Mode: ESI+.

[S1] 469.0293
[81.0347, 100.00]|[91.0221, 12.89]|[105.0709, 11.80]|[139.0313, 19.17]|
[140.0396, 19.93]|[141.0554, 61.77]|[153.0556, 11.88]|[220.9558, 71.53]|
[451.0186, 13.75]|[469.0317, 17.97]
Mass differences fit H2O to 451.0186. Small ions: 105.0709 C8H9+, 81.0347 C5H5O+. Eluted at 6.7 min.

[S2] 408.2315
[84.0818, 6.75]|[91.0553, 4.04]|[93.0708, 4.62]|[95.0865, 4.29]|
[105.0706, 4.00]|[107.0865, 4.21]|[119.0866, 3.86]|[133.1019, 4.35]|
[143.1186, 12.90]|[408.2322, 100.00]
Small ions: 119.0866 C9H11+, 107.0865 C8H11+, 105.0706 C8H9+, 95.0865 C7H11+, 93.0708 C7H9+, 91.0553 C7H7+, 84.0818 C5H10N+. Ranked ion formulas (unconfirmed): C24H30N3O3+, score 0.08. Eluted at 6.8 min.

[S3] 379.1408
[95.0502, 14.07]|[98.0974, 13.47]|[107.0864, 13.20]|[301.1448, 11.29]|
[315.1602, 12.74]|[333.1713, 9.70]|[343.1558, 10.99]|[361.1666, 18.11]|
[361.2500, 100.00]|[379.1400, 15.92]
Tentative composition C19H23O8+. Eluted at 6.4 min.

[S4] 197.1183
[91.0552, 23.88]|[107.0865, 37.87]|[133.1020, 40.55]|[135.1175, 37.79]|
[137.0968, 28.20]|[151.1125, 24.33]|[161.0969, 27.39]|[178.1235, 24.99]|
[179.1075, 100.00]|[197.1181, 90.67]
[M+H]+ of C11H16O3, probably Loliolide, CC1(C)CC(O)CC2(C)OC(=O)C=C12. Likely class: Benzofurans. Eluted at 6.6 min.
Possible structures for C11H16O3 [M+H]+ (probability): Loliolide, CC1(C)CC(O)CC2(C)OC(=O)C=C12 0.81; other 0.19
Peak formulas, by exact mass: 91.0552 C7H7+; 107.0865 C8H11+ (loss of C3H6O3); 135.1175 C10H15+ (loss of CH2O3); 137.0968 C9H13O+ (loss of C2H4O2); 151.1125 C10H15O+ (loss of CH2O2); 161.0969 C11H13O+ (loss of 2 H2O); 179.1075 C11H15O2+ (loss of H2O); 197.1181 C11H17O3+ precursor

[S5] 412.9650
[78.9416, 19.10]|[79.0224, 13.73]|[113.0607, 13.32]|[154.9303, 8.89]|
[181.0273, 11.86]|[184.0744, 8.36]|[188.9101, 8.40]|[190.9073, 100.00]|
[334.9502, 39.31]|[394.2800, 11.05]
Small ions: 113.0607 C6H9O2+. Eluted at 6.8 min.

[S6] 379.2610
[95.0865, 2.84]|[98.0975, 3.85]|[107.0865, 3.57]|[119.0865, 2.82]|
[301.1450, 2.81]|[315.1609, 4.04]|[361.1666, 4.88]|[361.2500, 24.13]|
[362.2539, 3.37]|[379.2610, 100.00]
Tentative composition C21H35N2O4+. This scan alone may not settle the call. Eluted at 6.3 min.
Peak formulas, by exact mass: 95.0865 C7H11+; 98.0975 C6H12N+; 107.0865 C8H11+; 119.0865 C9H11+; 361.2500 C21H33N2O3+ (loss of H2O); 379.2610 C21H35N2O4+ precursor

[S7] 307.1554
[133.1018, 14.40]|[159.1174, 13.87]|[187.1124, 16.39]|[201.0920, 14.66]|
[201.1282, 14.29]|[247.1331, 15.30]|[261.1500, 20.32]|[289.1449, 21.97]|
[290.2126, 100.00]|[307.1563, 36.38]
Ion C17H23O5+, likely [M+H]+ of C17H22O5; structure open. Eluted at 6.6 min.
Peak formulas, by exact mass: 159.1174 C12H15+; 187.1124 C13H15O+; 201.0920 C13H13O2+; 201.1282 C14H17O+; 247.1331 C15H19O3+ (loss of C2H4O2); 261.1500 C16H21O3+ (loss of CH2O2); 289.1449 C17H21O4+ (loss of H2O); 307.1563 C17H23O5+ precursor

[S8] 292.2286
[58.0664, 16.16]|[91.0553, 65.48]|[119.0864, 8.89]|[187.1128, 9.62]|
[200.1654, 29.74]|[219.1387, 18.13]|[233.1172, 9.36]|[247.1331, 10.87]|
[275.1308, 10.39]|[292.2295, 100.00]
Ion C18H30NO2+, likely [M]+ of C18H30NO2; structure open. Eluted at 6.3 min.
Possible structures for C18H30NO2 [M]+ (probability): C[N+](C)(CCCCCCCCC(=O)O)Cc1ccccc1 (in silico) 0.17; other 0.83
Peak formulas, by exact mass: 58.0664 C3H8N+; 91.0553 C7H7+; 119.0864 C9H11+; 200.1654 C11H22NO2+ (loss of C7H8); 219.1387 C14H19O2+ (loss of C4H11N); 292.2295 C18H30NO2+ precursor

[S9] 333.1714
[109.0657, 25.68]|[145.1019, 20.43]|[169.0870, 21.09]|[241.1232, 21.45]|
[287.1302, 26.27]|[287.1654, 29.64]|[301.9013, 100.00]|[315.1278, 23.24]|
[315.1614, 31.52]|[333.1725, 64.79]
The ion is C19H25O5+. Eluted at 6.4 min.
Peak formulas, by exact mass: 109.0657 C7H9O+; 145.1019 C11H13+; 169.0870 C9H13O3+; 241.1232 C16H17O2+ (loss of C3H8O3); 287.1302 C17H19O4+ (loss of C2H6O); 287.1654 C18H23O3+ (loss of CH2O2); 315.1614 C19H23O4+ (loss of H2O); 333.1725 C19H25O5+ precursor

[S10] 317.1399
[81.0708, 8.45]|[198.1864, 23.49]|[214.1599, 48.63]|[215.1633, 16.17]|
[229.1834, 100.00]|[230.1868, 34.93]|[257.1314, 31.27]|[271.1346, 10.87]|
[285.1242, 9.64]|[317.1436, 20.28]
Tentative composition C18H21O5+. Eluted at 6.4 min.

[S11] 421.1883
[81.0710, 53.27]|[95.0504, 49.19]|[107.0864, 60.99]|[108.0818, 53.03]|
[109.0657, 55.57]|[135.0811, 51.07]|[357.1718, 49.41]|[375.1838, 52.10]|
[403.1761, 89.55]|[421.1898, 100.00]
Tentative composition C22H29O8+. Eluted at 6.8 min.
Peak formulas, by exact mass: 81.0710 C6H9+; 95.0504 C6H7O+; 107.0864 C8H11+; 109.0657 C7H9O+; 357.1718 C21H25O5+ (loss of CH2O2 + H2O); 375.1838 C21H27O6+ (loss of CH2O2); 403.1761 C22H27O7+ (loss of H2O); 421.1898 C22H29O8+ precursor

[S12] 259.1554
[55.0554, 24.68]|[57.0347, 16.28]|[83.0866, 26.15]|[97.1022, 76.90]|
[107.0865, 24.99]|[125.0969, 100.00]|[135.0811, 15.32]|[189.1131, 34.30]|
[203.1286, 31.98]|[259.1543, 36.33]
Ion C13H23O5+, likely [M+H]+ of C13H22O5; structure open. Eluted at 6.6 min.
Possible structures for C13H22O5 [M+H]+ (probability): COC(=O)CCCCCCCC(=O)OCC1CO1 (in silico) 0.05; 9-[(3-methyloxiran-2-yl)methoxy]-9-oxononanoic acid, CC1OC1COC(=O)CCCCCCCC(=O)O 0.04; 10-(oxiran-2-ylmethoxy)-10-oxodecanoic acid, O=C(O)CCCCCCCCC(=O)OCC1CO1 0.03; other 0.88
Peak formulas, by exact mass: 55.0554 C4H7+; 57.0347 C3H5O+; 83.0866 C6H11+; 97.1022 C7H13+; 107.0865 C8H11+; 125.0969 C8H13O+; 189.1131 C9H17O4+ (loss of C4H6O); 203.1286 C10H19O4+ (loss of C3H4O); 259.1543 C13H23O5+ precursor

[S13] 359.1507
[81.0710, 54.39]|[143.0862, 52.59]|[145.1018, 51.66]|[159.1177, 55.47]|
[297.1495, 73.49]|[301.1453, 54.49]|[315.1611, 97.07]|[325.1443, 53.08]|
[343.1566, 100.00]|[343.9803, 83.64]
The ion is C20H23O6+. Eluted at 6.3 min.
Possible structures for C20H22O6 [M+H]+ (probability): Triptonide, CC(C)C12OC1C1OC13C1(C)CCC4=C(COC4=O)C1CC1OC13C2=O 0.10; other 0.90
Peak formulas, by exact mass: 81.0710 C6H9+; 143.0862 C11H11+; 145.1018 C11H13+; 159.1177 C12H15+; 297.1495 C19H21O3+ (loss of CH2O3); 301.1453 C18H21O4+ (loss of C2H2O2); 315.1611 C19H23O4+ (loss of CO2)

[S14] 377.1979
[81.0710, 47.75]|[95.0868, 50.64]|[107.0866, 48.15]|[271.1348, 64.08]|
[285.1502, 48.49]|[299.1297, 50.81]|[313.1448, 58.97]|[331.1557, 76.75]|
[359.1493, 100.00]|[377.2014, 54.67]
Ion C21H29O6+, likely [M+H]+ of C21H28O6; structure open. Eluted at 6.8 min.
Peak formulas, by exact mass: 81.0710 C6H9+; 95.0868 C7H11+; 107.0866 C8H11+; 271.1348 C17H19O3+; 285.1502 C18H21O3+ (loss of C3H8O3); 299.1297 C18H19O4+ (loss of C3H10O2); 313.1448 C19H21O4+ (loss of C2H8O2); 331.1557 C19H23O5+ (loss of C2H6O); 377.2014 C21H29O6+ precursor

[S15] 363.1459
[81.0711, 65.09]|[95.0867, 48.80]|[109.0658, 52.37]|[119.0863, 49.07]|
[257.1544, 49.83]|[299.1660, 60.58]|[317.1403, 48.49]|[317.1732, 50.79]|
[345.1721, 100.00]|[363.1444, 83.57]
Ion C19H23O7+, likely [M+H]+ of C19H22O7; structure open. Eluted at 6.9 min.
Possible structures for C19H22O7 [M+H]+ (probability): Nagilactone C, CC(C)c1oc(=O)cc2c1C(O)C1OC(=O)C3(C)C(O)C4OC4C2(C)C13 0.14; CC1C(=O)OC2CC34C5OC(=O)C3(OC3OC(=O)C(C)C34C(C)C5C)C21 0.04; other 0.82
Peak formulas, by exact mass: 81.0711 C6H9+; 95.0867 C7H11+; 109.0658 C7H9O+; 119.0863 C9H11+; 257.1544 C17H21O2+; 317.1403 C18H21O5+ (loss of CH2O2); 363.1444 C19H23O7+ precursor

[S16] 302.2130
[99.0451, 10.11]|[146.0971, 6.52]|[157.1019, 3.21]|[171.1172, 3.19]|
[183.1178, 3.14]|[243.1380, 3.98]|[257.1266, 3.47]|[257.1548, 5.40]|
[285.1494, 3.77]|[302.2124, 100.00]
Tentative composition C19H28NO2+. Eluted at 6.8 min.
Peak formulas, by exact mass: 99.0451 C5H7O2+; 146.0971 C10H12N+; 157.1019 C12H13+; 171.1172 C13H15+; 183.1178 C14H15+; 243.1380 C16H19O2+ (loss of C3H9N); 257.1548 C17H21O2+ (loss of C2H7N); 302.2124 C19H28NO2+ precursor

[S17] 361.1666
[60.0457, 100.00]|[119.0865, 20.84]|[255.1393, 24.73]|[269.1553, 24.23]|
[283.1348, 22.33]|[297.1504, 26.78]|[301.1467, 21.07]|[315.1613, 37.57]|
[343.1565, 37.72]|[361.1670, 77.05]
Ion C20H25O6+, likely [M+H]+ of C20H24O6; structure open. Eluted at 6.7 min.
Peak formulas, by exact mass: 119.0865 C9H11+; 255.1393 C17H19O2+; 269.1553 C18H21O2+ (loss of C2H4O4); 283.1348 C18H19O3+ (loss of C2H6O3); 297.1504 C19H21O3+ (loss of CH2O2 + H2O); 301.1467 C18H21O4+ (loss of C2H4O2); 315.1613 C19H23O4+ (loss of CH2O2); 343.1565 C20H23O5+ (loss of H2O); 361.1670 C20H25O6+ precursor

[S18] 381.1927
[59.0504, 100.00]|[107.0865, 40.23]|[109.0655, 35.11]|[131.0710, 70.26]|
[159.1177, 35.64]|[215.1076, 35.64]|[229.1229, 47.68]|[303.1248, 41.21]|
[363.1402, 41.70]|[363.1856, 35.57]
Ion C20H29O7+, likely [M+H]+ of C20H28O7; structure open. Eluted at 6.5 min.
Peak formulas, by exact mass: 59.0504 C3H7O+; 107.0865 C8H11+; 109.0655 C7H9O+; 131.0710 C6H11O3+; 159.1177 C12H15+; 215.1076 C14H15O2+; 229.1229 C15H17O2+; 303.1248 C17H19O5+ (loss of C3H10O2)

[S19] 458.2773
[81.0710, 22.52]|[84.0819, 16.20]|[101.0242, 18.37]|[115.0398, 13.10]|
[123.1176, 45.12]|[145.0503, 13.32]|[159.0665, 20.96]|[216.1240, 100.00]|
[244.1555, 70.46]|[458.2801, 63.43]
[M+H]+ of C23H39NO8; best candidate, uncertain: CCCOC(=O)CCC(=O)OC1CC(C)(C)N(CCOC(=O)CCC(=O)OC)C(C)(C)C1. Likely class: Carboxylic acids and derivatives. Eluted at 6.4 min.
Possible structures for C23H39NO8 [M+H]+ (probability): CCCOC(=O)CCC(=O)OC1CC(C)(C)N(CCOC(=O)CCC(=O)OC)C(C)(C)C1 0.60; other 0.40
Peak formulas, by exact mass: 81.0710 C6H9+; 84.0819 C5H10N+; 101.0242 C4H5O3+; 115.0398 C5H7O3+; 123.1176 C9H15+; 145.0503 C6H9O4+; 159.0665 C7H11O4+; 216.1240 C10H18NO4+; 244.1555 C12H22NO4+; 458.2801 C23H40NO8+ precursor

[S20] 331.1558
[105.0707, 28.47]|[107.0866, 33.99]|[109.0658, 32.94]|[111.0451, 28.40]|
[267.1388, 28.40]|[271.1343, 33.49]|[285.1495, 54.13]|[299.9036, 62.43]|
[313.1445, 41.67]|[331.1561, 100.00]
Ion C19H23O5+, likely [M+H]+ of C19H22O5; structure open. Eluted at 6.5 min.
Peak formulas, by exact mass: 105.0707 C8H9+; 107.0866 C8H11+; 109.0658 C7H9O+; 111.0451 C6H7O2+; 267.1388 C18H19O2+ (loss of CH2O2 + H2O); 271.1343 C17H19O3+ (loss of C2H4O2); 285.1495 C18H21O3+ (loss of CH2O2); 313.1445 C19H21O4+ (loss of H2O); 331.1561 C19H23O5+ precursor

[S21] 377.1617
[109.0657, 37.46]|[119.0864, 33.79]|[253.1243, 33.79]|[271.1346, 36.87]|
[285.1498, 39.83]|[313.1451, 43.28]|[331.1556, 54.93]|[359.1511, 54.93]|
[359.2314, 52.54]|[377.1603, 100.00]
Ion C20H25O7+, likely [M+H]+ of C20H24O7; structure open. Eluted at 6.3 min.
Peak formulas, by exact mass: 109.0657 C7H9O+; 119.0864 C9H11+; 253.1243 C17H17O2+; 271.1346 C17H19O3+; 285.1498 C18H21O3+ (loss of C2H4O4); 313.1451 C19H21O4+ (loss of CH2O2 + H2O); 331.1556 C19H23O5+ (loss of CH2O2); 359.1511 C20H23O6+ (loss of H2O); 377.1603 C20H25O7+ precursor

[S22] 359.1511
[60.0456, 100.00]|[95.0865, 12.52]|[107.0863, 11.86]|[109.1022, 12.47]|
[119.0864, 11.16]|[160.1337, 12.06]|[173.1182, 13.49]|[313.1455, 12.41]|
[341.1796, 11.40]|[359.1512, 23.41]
Ion C20H23O6+, likely [M+H]+ of C20H22O6; structure open. Eluted at 6.8 min.

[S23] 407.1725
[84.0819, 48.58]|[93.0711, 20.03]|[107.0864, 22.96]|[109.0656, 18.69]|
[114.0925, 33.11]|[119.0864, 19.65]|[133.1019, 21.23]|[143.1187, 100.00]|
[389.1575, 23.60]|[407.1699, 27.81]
Small ions: 119.0864 C9H11+, 114.0925 C6H12NO+, 107.0864 C8H11+, 93.0711 C7H9+, 84.0819 C5H10N+. Ranked ion formulas (unconfirmed): C22H23N4O4+, score 0.12. Eluted at 6.9 min.

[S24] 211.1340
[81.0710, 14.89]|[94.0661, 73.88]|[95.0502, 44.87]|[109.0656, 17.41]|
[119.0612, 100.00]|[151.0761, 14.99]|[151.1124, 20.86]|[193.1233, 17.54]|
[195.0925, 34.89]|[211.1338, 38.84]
Ion C12H19O3+, likely [M+H]+ of C12H18O3; structure open. Eluted at 6.4 min.
Peak formulas, by exact mass: 81.0710 C6H9+; 95.0502 C6H7O+; 109.0656 C7H9O+; 151.0761 C9H11O2+ (loss of C3H8O); 151.1124 C10H15O+ (loss of C2H4O2); 193.1233 C12H17O2+ (loss of H2O); 211.1338 C12H19O3+ precursor

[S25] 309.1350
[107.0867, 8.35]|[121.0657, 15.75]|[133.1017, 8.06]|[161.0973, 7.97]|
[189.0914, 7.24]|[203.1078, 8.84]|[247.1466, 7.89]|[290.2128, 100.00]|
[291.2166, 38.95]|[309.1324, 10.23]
Ion C16H21O6+, likely [M+H]+ of C16H20O6; structure open. Eluted at 6.5 min.

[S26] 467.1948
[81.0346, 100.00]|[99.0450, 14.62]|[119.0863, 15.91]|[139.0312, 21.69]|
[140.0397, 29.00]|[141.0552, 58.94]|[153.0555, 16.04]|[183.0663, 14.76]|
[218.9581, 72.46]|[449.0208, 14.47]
Ion C23H31O10+, likely [M+H]+ of C23H30O10; structure open. Eluted at 6.7 min.
Peak formulas, by exact mass: 81.0346 C5H5O+; 99.0450 C5H7O2+; 119.0863 C9H11+; 141.0552 C7H9O3+; 153.0555 C8H9O3+; 183.0663 C9H11O4+

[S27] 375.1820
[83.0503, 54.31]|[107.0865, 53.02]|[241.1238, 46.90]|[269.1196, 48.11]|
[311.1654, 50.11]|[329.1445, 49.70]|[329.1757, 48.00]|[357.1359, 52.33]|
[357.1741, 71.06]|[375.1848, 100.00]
Ion C21H27O6+, likely [M+H]+ of C21H26O6; structure open. Eluted at 6.3 min.
Possible structures for C21H26O6 [M+H]+ (probability): CC(C)C12OC1C1OC13C1(OC1CC1(C)C4=C(CCC13C)C(=O)OC4)C2O 0.19; CC(C)C12OC1C1OC13C1(C)CCC4=C(COC4=O)C1CC1OC13C2(C)O 0.13; CC(C)C12OC1(C)C1OC13C1(C)CCC4=C(COC4=O)C1CC1OC13C2O 0.11; CC1OC(=O)C2=C1C1CC3OC34C(O)C3(C(C)C)OC3C3OC34C1(C)CC2 0.07; CC(C)C12OC1C1OC13C1(C)CCC4=C(COC4=O)C1C1CC3(O1)C2(C)O 0.06; other 0.44
Peak formulas, by exact mass: 83.0503 C5H7O+; 107.0865 C8H11+; 241.1238 C16H17O2+; 269.1196 C17H17O3+; 311.1654 C20H23O3+ (loss of CH2O2 + H2O); 329.1757 C20H25O4+ (loss of CH2O2); 375.1848 C21H27O6+ precursor

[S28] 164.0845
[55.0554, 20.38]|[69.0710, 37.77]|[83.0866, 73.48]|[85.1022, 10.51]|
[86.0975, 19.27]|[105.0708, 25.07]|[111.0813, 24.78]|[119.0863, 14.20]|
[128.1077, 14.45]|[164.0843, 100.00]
Mass differences fit HCl to 128.1077. Small ions: 119.0863 C9H11+, 111.0813 C7H11O+, 105.0708 C8H9+, 86.0975 C5H12N+, 85.1022 C6H13+, 83.0866 C6H11+, 69.0710 C5H9+, 55.0554 C4H7+. Eluted at 6.3 min.

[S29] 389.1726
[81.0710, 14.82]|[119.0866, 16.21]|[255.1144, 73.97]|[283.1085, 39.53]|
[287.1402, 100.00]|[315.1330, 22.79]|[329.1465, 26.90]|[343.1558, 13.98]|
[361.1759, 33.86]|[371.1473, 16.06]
Ion C20H25N2O6+, likely [M+H]+ of C20H24N2O6; structure open. Eluted at 6.8 min.
Peak formulas, by exact mass: 81.0710 C6H9+; 119.0866 C9H11+; 255.1144 C15H15N2O2+; 283.1085 C16H15N2O3+; 287.1402 C16H19N2O3+; 361.1759 C19H25N2O5+ (loss of CO)

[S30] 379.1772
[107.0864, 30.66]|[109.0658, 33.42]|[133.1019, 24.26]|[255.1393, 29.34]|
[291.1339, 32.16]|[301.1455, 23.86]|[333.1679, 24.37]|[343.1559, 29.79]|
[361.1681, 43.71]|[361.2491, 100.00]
Ion C20H27O7+, likely [M+H]+ of C20H26O7; structure open. Eluted at 6.5 min.
Peak formulas, by exact mass: 107.0864 C8H11+; 109.0658 C7H9O+; 255.1393 C17H19O2+; 301.1455 C18H21O4+ (loss of C2H6O3); 343.1559 C20H23O5+ (loss of 2 H2O); 361.1681 C20H25O6+ (loss of H2O)

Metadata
Listed for the study as a whole: Synechococcus, environmental samples
Instrument: Q Exactive
Method: Pos mode, MS2
Data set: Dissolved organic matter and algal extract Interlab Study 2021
